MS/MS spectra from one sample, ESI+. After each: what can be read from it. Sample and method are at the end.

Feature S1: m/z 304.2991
304.2990 <100> C21H38N+ precursor; 91.0542 <55> C7H7+; 212.2372 <28> C14H30N+ loss of C7H8; 58.0656 <20> C3H8N+; 213.2406 <4>; 92.0575 <4>; 135.1167 <3> C10H15+; 109.1012 <2> C8H13+; 107.0854 <2>; 93.0698 <2>; 81.0701 <2>; 121.1011 <2>; 95.0854 <2>
Result: [M]+ of C21H38N; probably Benzododecinium, CCCCCCCCCCCC[N+](C)(C)Cc1ccccc1 or a near isomer. Likely class: Benzene and substituted derivatives. Estimated probability 0.81. tR 307 s.
Possible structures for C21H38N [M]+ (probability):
  Benzododecinium, CCCCCCCCCCCC[N+](C)(C)Cc1ccccc1 0.81
  something else 0.19

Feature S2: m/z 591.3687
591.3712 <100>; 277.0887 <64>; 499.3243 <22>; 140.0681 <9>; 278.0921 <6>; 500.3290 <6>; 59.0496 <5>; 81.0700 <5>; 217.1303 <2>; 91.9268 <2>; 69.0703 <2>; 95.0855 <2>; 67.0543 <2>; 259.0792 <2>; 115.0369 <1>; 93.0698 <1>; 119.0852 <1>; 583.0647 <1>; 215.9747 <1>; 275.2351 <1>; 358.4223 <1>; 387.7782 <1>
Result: Low-mass fragments fit 81.0700 C6H9+, 59.0496 C3H7O+. No confident formula. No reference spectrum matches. tR 306 s.

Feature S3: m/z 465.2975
465.2974 <100> C28H42NaO4+ precursor; 189.1272 <21> C13H17O+; 149.0962 <20> C10H13O+; 191.1041 <19> C10H16NaO2+; 315.2289 <15> C19H32NaO2+; 95.0859 <7> C7H11+; 175.1111 <6> C12H15O+; 69.0701 <5> C5H9+; 107.0856 <5> C8H11+; 81.0700 <5> C6H9+; 411.3259 <4>; 109.1010 <4> C8H13+; 123.0439 <4> C7H7O2+; 123.1169 <3> C9H15+; 316.2323 <3>; 135.1168 <3> C10H15+; 381.2393 <3> C23H34NaO3+ loss of C5H8O; 121.1010 <3> C9H13+; 131.0855 <3> C10H11+; 203.1429 <2> C14H19O+; 190.1308 <2>; 97.1014 <2> C7H13+; 119.0854 <2> C9H11+; 192.1091 <2>; 429.3308 <2>; 255.1743 <2> C18H23O+; 111.1168 <2> C8H15+; 150.0994 <2>; 135.0802 <1> C9H11O+; 159.1174 <1> C12H15+; 412.3311 <1>; 176.1152 <1>; 79.0542 <1> C6H7+; 151.0750 <1> C9H11O2+; 93.0700 <1> C7H9+; 201.1639 <1> C15H21+
Result: Ion formula probably C28H42NaO4+. Estimated probability 0.50. tR 308 s.

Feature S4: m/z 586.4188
59.0496 <100> C3H7O+; 75.0443 <85> C3H7O2+; 57.0340 <44> C3H5O+; 93.0545 <39> C3H9O3+; 315.2885 <29> C19H39O3+; 91.0390 <28> C3H7O3+; 85.0285 <27> C4H5O2+; 163.0602 <26> C6H11O5+; 131.0700 <24> C6H11O3+; 145.0495 <22> C6H9O4+; 117.0908 <17> C6H13O2+; 127.0392 <15> C6H7O3+; 97.1011 <13> C7H13+; 97.0285 <12> C5H5O2+; 61.0288 <12> C2H5O2+; 140.0680 <12>; 69.0702 <10> C5H9+; 81.0700 <10> C6H9+; 111.1168 <9> C8H15+; 95.0854 <8> C7H11+; 89.0597 <8> C4H9O2+; 71.0859 <7> C5H11+; 175.1330 <5> C9H19O3+; 57.0703 <5> C4H9+; 104.1068 <5>; 107.0854 <5> C8H11+; 129.0549 <5> C6H9O3+; 83.0855 <4> C6H11+; 233.1748 <4>; 316.2928 <4>; 151.0752 <4>; 447.3456 <4>; 109.1008 <3>; 103.0755 <3>; 121.1013 <3>; 71.0494 <3>
Result: Ion formula probably C28H60NO11+. Estimated probability 0.69. tR 308 s.

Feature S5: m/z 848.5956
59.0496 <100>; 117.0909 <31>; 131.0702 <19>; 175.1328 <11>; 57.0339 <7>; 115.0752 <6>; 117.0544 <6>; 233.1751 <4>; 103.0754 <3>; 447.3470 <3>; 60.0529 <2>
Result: Low-mass fragments fit 117.0544 C5H9O3+, 59.0496 C3H7O+, 57.0339 C3H5O+. No confident formula. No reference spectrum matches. tR 308 s.

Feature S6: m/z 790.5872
59.0496 <100> C3H7O+; 117.0909 <38> C6H13O2+; 175.1329 <15> C9H19O3+; 57.0340 <8> C3H5O+; 115.0753 <5> C6H11O2+; 233.1750 <4> C12H25O4+; 99.0804 <3>; 447.3474 <2>
Result: Likely CC(O)COC(C)COC(C)COC(C)COC(C)COC(C)COC(C)COC(C)COC(C)COC(C)COC(C)COC(C)COC(C)CO (C39H80O14, [M+NH4]+). Estimated probability 0.77. tR 308 s.
Possible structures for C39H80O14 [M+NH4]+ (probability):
  CC(O)COC(C)COC(C)COC(C)COC(C)COC(C)COC(C)COC(C)COC(C)COC(C)COC(C)COC(C)COC(C)CO 0.77
  something else 0.23

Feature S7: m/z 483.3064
483.3047 <100> C28H44NaO5+ precursor; 411.3259 <42>; 429.3358 <41>; 59.0496 <32> C3H7O+; 412.3291 <20>; 465.2964 <19> C28H42NaO4+ loss of H2O; 430.3398 <17>; 333.2390 <12> C19H34NaO3+; 95.0854 <10> C7H11+; 131.0701 <9> C6H11O3+; 159.1166 <9> C12H15+; 317.2461 <8>; 147.1169 <8> C11H15+; 81.0701 <8> C6H9+; 145.1011 <8> C11H13+; 109.1012 <7> C8H13+; 89.0595 <7>; 121.1011 <7> C9H13+; 161.1328 <7> C12H17+; 299.2585 <6> C18H35O3+; 133.1009 <6> C10H13+; 107.0855 <6> C8H11+; 117.0903 <6> C6H13O2+; 464.2829 <5>; 466.3004 <5>; 57.0702 <5> C4H9+; 135.1159 <5> C10H15+; 133.0850 <5>; 213.1622 <4>; 69.0699 <4> C5H9+; 123.1164 <4> C9H15+; 71.0855 <4> C5H11+; 83.0853 <4> C6H11+; 93.0694 <4> C7H9+; 111.1165 <4> C8H15+; 116.0699 <4>
Result: Ion formula probably C28H44NaO5+. This scan alone may not settle the call. Estimated probability 0.71. tR 305 s.

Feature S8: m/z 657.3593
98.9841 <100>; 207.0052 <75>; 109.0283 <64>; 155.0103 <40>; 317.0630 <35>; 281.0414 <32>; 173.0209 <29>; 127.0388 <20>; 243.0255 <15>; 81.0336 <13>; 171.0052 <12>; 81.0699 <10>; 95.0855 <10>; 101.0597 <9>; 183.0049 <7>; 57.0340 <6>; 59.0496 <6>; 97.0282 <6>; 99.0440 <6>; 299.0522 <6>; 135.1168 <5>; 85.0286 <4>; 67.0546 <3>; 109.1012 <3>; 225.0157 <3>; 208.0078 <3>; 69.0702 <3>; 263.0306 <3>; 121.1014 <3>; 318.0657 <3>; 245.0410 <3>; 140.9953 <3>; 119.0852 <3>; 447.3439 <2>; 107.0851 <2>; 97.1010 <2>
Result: Low-mass fragments fit 135.1168 C10H15+, 95.0855 C7H11+, 81.0699 C6H9+, 59.0496 C3H7O+, 57.0340 C3H5O+. Ranked ion formulas (unconfirmed): C35H54NaO10+, score 0.12. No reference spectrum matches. tR 307 s.

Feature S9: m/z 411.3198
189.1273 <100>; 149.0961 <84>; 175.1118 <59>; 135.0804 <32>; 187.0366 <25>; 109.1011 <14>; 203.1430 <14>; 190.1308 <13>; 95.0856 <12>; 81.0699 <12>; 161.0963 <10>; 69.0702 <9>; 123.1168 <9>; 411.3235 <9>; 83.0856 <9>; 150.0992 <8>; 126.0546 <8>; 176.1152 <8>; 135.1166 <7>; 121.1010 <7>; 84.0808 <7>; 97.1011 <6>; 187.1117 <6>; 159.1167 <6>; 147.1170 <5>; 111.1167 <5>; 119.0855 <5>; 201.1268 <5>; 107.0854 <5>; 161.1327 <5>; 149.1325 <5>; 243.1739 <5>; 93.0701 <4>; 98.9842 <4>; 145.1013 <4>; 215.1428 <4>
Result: Low-mass fragments fit 159.1167 C12H15+, 147.1170 C11H15+, 135.1166 C10H15+, 123.1168 C9H15+, 121.1010 C9H13+, 119.0855 C9H11+, 111.1167 C8H15+, 109.1011 C8H13+, 97.1011 C7H13+, 95.0856 C7H11+, 84.0808 C5H10N+, 83.0856 C6H11+, 81.0699 C6H9+, 69.0702 C5H9+. Ranked ion formulas (unconfirmed): C23H43N2O4+, score 0.18. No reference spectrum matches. tR 307 s.

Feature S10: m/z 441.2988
151.0754 <100> C9H11O2+; 155.0103 <50>; 149.0961 <43> C10H13O+; 191.1064 <38> C12H15O2+; 235.1693 <31> C15H23O2+; 95.0855 <28> C7H11+; 107.0854 <24> C8H11+; 93.0699 <23> C7H9+; 81.0700 <22> C6H9+; 109.1011 <22> C8H13+; 161.1326 <21> C12H17+; 97.1012 <20> C7H13+; 121.1010 <20> C9H13+; 119.0854 <19> C9H11+; 133.1009 <18> C10H13+; 98.9841 <18>; 147.1168 <15> C11H15+; 189.1272 <13> C13H17O+; 150.0993 <13>; 123.1166 <12> C9H15+; 135.1166 <12> C10H15+; 69.0703 <11> C5H9+; 159.1172 <10> C12H15+; 173.0209 <9> C8H6NaO3+; 83.0856 <9> C6H11+; 152.0789 <9>; 105.0700 <9> C8H9+; 175.1121 <8> C12H15O+; 165.0910 <8> C10H13O2+; 57.0703 <8> C4H9+; 55.0547 <8> C4H7+; 229.0471 <8> C11H10NaO4+; 157.1010 <8> C12H13+; 149.1325 <7> C11H17+; 85.0285 <7> C4H5O2+; 423.3281 <7>
Result: Ion formula probably C26H42NaO4+. This ion alone may not settle the call. Estimated probability 0.78. tR 306 s.

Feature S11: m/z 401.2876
401.2875 <100> C20H42NaO6+ precursor; 115.0366 <37> C3H8NaO3+; 297.2978 <15>; 81.0701 <12> C6H9+; 95.0854 <10> C7H11+; 109.1014 <9> C8H13+; 107.0854 <8> C8H11+; 147.1169 <7> C11H15+; 121.1011 <6> C9H13+; 135.1164 <6> C10H15+; 69.0702 <6> C5H9+; 93.0700 <6> C7H9+; 119.0853 <5> C9H11+; 296.2948 <5>; 74.0966 <5>; 383.3308 <5>; 133.1011 <3> C10H13+; 71.0857 <3> C5H11+; 131.0854 <3> C10H11+; 151.0752 <3> C9H11O2+; 161.1326 <3> C12H17+; 105.0698 <3> C8H9+; 83.0855 <2> C6H11+; 123.1170 <2> C9H15+; 59.0495 <2> C3H7O+; 159.1161 <2> C12H15+; 215.1793 <2> C16H23+; 57.0702 <2> C4H9+; 79.0544 <2> C6H7+; 91.0540 <2> C7H7+; 298.3011 <2>; 67.0546 <2> C5H7+; 201.1639 <2> C15H21+; 149.1328 <2> C11H17+; 97.1012 <2> C7H13+; 111.0803 <2> C7H11O+
Result: Ion formula probably C20H42NaO6+. This scan alone may not settle the call. Estimated probability 0.72. tR 307 s.

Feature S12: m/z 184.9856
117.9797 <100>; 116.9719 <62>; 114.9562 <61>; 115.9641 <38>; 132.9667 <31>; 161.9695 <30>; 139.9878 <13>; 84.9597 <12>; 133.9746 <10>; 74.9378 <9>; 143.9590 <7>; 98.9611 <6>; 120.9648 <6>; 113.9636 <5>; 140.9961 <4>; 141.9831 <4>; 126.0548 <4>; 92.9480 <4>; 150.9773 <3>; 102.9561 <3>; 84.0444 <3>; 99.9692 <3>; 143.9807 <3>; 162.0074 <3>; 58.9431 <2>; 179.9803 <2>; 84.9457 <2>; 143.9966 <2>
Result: Likely inorganic or metal-containing ion. Estimated probability 0.80. tR 304 s.

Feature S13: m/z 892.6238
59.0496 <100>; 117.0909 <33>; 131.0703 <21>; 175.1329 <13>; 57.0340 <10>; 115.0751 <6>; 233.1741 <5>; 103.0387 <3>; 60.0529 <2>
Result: Low-mass fragments fit 59.0496 C3H7O+, 57.0340 C3H5O+. No confident formula. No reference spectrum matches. tR 308 s.

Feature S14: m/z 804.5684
59.0496 <100> C3H7O+; 131.0702 <94> C6H11O3+; 117.0909 <15> C6H13O2+; 103.0753 <13> C5H11O2+; 175.1329 <6> C9H19O3+; 189.1118 <5> C9H17O4+; 132.0735 <4>; 57.0340 <4> C3H5O+; 447.3466 <3>; 115.0754 <3>; 60.0530 <3>
Result: Ion formula probably C39H82NO15+. Estimated probability 0.69. tR 306 s.
Possible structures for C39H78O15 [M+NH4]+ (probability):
  CC(O)COC(C)COC(C)COC(C)COC(C)COC(C)COC(C)COC(C)COC(C)COC(C)COC(C)COC(C)COC(C)C(=O)O (in silico) 0.11
  CC(O)COC(C)COC(C)COC(C)COC(C)COC(C)COC(C)COC(C)COC(C)COC(C)COC(C)COC(C)COCCC(=O)O 0.06
  something else 0.83

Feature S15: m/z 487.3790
487.3773 <100> C31H51O4+ precursor; 177.0546 <21> C10H9O3+; 151.0754 <9> C9H11O2+; 191.1064 <8> C12H15O2+; 95.0856 <6> C7H11+; 81.0701 <5> C6H9+; 441.3356 <5> C29H45O3+ loss of C2H6O; 109.1013 <5> C8H13+; 264.2677 <4>; 145.0284 <4> C9H5O2+; 135.1166 <4> C10H15+; 93.0699 <4> C7H9+; 121.1015 <4> C9H13+; 107.0855 <4> C8H11+; 423.3270 <3> C29H43O2+ loss of C2H8O2; 145.1013 <3> C11H13+; 123.1171 <2> C9H15+; 67.0547 <2> C5H7+; 165.0919 <2> C10H13O2+; 83.0857 <2> C6H11+; 97.1013 <2> C7H13+; 159.1174 <2> C12H15+; 133.1015 <2> C10H13+; 149.0961 <2> C10H13O+; 173.1329 <2> C13H17+; 147.1170 <2> C11H15+; 119.0855 <2> C9H11+; 89.0418 <2>; 447.3496 <2> C28H47O4+ loss of C3H4; 279.2329 <2> C18H31O2+; 208.0607 <2>; 341.2484 <2> C23H33O2+; 137.1320 <1> C10H17+; 69.0704 <1> C5H9+; 105.0701 <1> C8H9+; 162.0553 <1>
Result: Ion formula probably C31H51O4+. This scan alone may not settle the call. Estimated probability 0.90. tR 308 s.

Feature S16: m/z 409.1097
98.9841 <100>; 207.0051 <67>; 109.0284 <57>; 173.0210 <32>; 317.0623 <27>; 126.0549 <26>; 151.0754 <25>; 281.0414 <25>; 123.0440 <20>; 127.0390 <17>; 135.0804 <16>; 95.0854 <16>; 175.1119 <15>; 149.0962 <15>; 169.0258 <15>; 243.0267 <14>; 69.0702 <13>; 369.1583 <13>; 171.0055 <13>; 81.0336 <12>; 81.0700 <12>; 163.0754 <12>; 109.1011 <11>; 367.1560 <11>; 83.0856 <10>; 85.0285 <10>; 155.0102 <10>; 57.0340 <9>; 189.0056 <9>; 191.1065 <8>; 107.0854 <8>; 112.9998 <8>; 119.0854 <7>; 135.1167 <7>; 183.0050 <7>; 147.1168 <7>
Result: Low-mass fragments fit 147.1168 C11H15+, 135.1167 C10H15+, 119.0854 C9H11+, 109.1011 C8H13+, 107.0854 C8H11+, 95.0854 C7H11+, 85.0285 C4H5O2+, 83.0856 C6H11+, 81.0700 C6H9+, 69.0702 C5H9+, 57.0340 C3H5O+. Ranked ion formulas (unconfirmed): C17H22NaO10+, score 0.23. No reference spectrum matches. tR 307 s.

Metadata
Organism or sample type: Mus musculus
MS platform: Q Exactive
Preparation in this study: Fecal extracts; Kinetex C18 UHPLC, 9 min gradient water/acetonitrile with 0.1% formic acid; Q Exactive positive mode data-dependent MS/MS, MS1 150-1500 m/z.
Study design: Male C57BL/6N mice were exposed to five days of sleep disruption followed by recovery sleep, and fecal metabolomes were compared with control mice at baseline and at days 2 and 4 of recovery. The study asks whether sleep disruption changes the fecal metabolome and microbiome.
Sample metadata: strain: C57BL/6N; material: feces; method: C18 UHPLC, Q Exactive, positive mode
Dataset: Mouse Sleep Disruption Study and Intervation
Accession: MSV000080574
